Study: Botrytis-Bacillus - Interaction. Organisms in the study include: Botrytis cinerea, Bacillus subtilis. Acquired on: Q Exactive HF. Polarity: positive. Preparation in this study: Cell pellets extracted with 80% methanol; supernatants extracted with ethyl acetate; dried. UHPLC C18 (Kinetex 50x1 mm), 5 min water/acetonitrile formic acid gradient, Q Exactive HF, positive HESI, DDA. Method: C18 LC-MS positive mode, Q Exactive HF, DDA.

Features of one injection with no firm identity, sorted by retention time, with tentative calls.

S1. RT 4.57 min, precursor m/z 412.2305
74.0970 5 C4H12N+
116.0341 2
142.0861 3 C7H12NO2+
184.0972 2
194.0794 5 C8H13NNaO3+
202.1072 15 C9H16NO4+
224.0892 56 C9H15NNaO4+
295.1876 4
341.1931 2
412.2302 100 C19H35NNaO7+ (precursor)
Identity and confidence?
C19H35NNaO7+; most likely C19H35NO7 as [M+Na]+. No structure assigned. Another ion of the same compound would help confirm this. (p = 0.76)

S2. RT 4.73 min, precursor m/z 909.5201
69.0703 6 C5H9+
97.0654 15 C6H9O+
99.0441 6 C5H7O2+
107.0862 12 C8H11+
109.0651 73 C7H9O+
109.1010 9 C8H13+
111.0808 13 C7H11O+
123.0806 57 C8H11O+
125.0597 7 C7H9O2+
125.0962 11 C8H13O+
135.0802 10 C9H11O+
153.0916 12 C9H13O2+
163.1121 16 C11H15O+
167.1061 15 C10H15O2+
177.0912 18 C11H13O2+
181.0860 100 C10H13O3+
191.1065 8 C12H15O2+
195.1015 17 C11H15O3+
205.1227 14 C13H17O2+
209.1169 15 C12H17O3+
251.1277 52 C14H19O4+
269.1376 8
Identity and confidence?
Best ion formula, uncertain: C48H77O16+. (p = 0.82)

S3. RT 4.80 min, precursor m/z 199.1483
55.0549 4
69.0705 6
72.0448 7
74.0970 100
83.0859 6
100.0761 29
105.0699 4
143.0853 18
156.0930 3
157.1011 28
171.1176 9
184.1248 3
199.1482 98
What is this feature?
Best ion formula, uncertain: C15H19+.
